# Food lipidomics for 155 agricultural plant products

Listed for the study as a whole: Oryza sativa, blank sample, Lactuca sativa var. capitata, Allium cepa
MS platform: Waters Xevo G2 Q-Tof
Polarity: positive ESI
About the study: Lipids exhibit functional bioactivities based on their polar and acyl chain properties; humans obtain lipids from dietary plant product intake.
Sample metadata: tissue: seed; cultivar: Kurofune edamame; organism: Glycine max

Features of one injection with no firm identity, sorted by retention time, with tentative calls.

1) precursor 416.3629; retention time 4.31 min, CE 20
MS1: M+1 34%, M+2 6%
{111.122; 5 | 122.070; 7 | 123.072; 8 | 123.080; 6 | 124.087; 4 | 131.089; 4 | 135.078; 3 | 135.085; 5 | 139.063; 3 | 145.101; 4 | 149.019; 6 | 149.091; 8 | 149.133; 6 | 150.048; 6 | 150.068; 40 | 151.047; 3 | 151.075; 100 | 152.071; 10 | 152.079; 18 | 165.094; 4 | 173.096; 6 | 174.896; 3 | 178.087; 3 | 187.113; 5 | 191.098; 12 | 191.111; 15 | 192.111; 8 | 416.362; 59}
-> Fragments with one fitting formula: 152.071 C8H10NO2+, 149.133 C11H17+, 149.091 C5H13N2O3+.

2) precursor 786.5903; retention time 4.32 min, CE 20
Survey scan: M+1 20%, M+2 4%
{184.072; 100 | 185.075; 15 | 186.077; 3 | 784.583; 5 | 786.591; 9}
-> Likely the lipid PC 36:3 (C44H82NO8P, [M+H]+). The selected precursor is its M+2 isotope peak. Estimated probability 0.83.

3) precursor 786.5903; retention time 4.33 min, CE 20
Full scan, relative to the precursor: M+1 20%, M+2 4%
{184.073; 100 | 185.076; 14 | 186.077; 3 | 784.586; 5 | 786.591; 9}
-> Likely the lipid PC 36:3 (C44H82NO8P, [M+H]+). The selected precursor is its M+2 isotope peak. Estimated probability 0.78.

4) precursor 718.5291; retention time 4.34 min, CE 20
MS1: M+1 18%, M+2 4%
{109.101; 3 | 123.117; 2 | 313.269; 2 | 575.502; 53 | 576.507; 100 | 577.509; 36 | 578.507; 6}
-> Ion formula C39H75NO8P+; adduct and structure open. The selected precursor is its M+2 isotope peak.

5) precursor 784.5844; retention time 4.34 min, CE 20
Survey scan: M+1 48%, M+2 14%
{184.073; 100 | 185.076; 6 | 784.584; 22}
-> C44H83NO8P+; most likely C44H82NO8P as [M+H]+. No structure assigned. Estimated probability 0.82.

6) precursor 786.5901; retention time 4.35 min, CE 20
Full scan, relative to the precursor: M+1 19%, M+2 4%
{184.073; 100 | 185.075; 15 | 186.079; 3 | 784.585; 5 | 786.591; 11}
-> Likely the lipid PC 36:3 (C44H82NO8P, [M+H]+). The selected precursor is its M+2 isotope peak. Estimated probability 0.82.

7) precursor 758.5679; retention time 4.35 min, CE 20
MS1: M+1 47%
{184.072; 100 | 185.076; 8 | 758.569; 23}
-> A weak lead: PC 34:2, C42H80NO8P, [M+H]+. Estimated probability 0.54.

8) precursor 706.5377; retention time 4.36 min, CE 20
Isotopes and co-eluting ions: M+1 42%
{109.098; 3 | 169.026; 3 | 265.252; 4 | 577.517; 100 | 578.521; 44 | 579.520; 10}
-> Fragment formulas: 577.517 C37H69O4+, 265.252 C18H33O+. Likely CCCCCCCCC=CCCCCCCCC(=O)OC(COC(=O)CCCCCCCCCCCCCCC)COP(=O)(O)OC or a close isomer (C38H73O8P, [M+NH4]+). Estimated probability 0.74.
Chance of each structure for C38H73O8P [M+NH4]+: CCCCCCCCC=CCCCCCCCC(=O)OC(COC(=O)CCCCCCCCCCCCCCC)COP(=O)(O)OC (74%) | none of these (26%)

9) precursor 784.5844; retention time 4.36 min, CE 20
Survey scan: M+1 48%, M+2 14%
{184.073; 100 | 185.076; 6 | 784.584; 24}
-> C44H83NO8P+; most likely C44H82NO8P as [M+H]+. No structure assigned. Estimated probability 0.82.

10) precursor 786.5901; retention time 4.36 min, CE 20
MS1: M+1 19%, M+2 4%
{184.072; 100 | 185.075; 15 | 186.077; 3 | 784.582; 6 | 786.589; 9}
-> Likely the lipid PC 36:3 (C44H82NO8P, [M+H]+). The selected precursor is its M+2 isotope peak. Estimated probability 0.82.

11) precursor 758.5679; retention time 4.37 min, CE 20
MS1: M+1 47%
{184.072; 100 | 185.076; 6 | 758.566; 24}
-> A weak lead: PC 34:2, C42H80NO8P, [M+H]+. Estimated probability 0.55.

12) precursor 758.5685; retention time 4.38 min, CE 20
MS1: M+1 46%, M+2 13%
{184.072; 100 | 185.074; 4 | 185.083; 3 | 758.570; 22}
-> Ion formula C42H81NO8P+; adduct and structure open. This scan alone may not settle the call.

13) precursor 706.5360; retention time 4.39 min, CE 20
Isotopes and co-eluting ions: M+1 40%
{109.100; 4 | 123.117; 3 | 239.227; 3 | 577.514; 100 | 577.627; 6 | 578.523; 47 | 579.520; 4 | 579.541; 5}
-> C38H77NO8P+; most likely C38H73O8P as [M+NH4]+. No structure assigned. This scan alone may not settle the call. Estimated probability 0.78.
Chance of each structure for C38H73O8P [M+NH4]+: CCCCCCCCC=CCCCCCCCC(=O)OC(COC(=O)CCCCCCCCCCCCCCC)COP(=O)(O)OC (25%) | CCCCCC=CCCCCCCCC(=O)OC(COC(=O)CCCCCCCCCCCCCCCCCC)COP(=O)(O)OC (3%) | none of these (72%)

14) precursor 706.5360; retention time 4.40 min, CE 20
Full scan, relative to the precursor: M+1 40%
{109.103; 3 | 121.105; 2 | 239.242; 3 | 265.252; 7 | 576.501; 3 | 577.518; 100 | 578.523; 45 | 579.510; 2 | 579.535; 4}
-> Fragments: 577.518 C37H69O4+, 265.252 C18H33O+. Likely CCCCCCCCC=CCCCCCCCC(=O)OC(COC(=O)CCCCCCCCCCCCCCC)COP(=O)(O)OC or a close isomer (C38H73O8P, [M+NH4]+). Likely class: Glycerophospholipids. Estimated probability 0.74.
Chance of each structure for C38H73O8P [M+NH4]+: CCCCCCCCC=CCCCCCCCC(=O)OC(COC(=O)CCCCCCCCCCCCCCC)COP(=O)(O)OC (74%) | none of these (26%)

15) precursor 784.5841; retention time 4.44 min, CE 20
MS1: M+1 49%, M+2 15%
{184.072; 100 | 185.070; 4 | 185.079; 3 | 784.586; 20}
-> C44H83NO8P+; most likely C44H82NO8P as [M+H]+. No structure assigned. Likely class: Glycerophospholipids. Estimated probability 0.82.

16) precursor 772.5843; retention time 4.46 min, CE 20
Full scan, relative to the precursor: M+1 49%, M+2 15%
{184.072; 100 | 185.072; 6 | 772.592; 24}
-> C43H83NO8P+; most likely C43H82NO8P as [M+H]+. No structure assigned. Likely class: Glycerophospholipids. Estimated probability 0.84.

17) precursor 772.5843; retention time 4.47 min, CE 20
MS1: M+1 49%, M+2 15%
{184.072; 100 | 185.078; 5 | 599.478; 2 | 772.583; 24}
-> Ion formula C43H83NO8P+; adduct and structure open. This scan alone may not settle the call.

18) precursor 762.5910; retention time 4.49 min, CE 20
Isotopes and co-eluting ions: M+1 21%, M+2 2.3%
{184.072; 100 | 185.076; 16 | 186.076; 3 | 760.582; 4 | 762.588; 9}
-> Likely the lipid PC 34:1 (C42H82NO8P, [M+H]+). The selected precursor is its M+2 isotope peak. Estimated probability 0.79.

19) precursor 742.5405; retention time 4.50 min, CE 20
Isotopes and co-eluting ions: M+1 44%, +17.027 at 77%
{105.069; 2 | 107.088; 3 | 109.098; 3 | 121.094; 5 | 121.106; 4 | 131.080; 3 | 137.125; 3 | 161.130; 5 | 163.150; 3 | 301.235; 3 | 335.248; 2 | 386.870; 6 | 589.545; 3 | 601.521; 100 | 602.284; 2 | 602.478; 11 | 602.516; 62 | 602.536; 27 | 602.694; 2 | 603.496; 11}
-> C41H77NO8P+; most likely C41H76NO8P as [M+H]+. No structure assigned. This scan alone may not settle the call. Estimated probability 0.90.
